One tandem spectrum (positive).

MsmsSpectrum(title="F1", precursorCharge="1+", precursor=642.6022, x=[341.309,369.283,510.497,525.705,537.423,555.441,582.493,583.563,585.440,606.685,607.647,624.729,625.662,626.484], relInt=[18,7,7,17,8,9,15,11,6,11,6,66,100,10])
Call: Best ion formula, uncertain: C39H80NO5+. It comes off at 4712 s.

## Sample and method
Organism: Mus musculus; MERS coronavirus
Mass spectrometer: LTQ Orbitrap Velos
Preparation in this study: MPLEx chloroform/methanol extraction of lung homogenate; lipid (organic) phase analysed by LC-MS/MS on an LTQ Orbitrap Velos, positive mode, HSS T3 column.
Material: lung
Treatment: icMERS-CoV MA1 infection, 5x10^4 pfu
Method: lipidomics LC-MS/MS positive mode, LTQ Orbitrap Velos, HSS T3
Time: day 2
Dose: 5x10^4 pfu
Strain: C57BL/6J-hDPP4
Dataset: Mouse lung lipidome response to an icMERS coronavirus MM001
Accession: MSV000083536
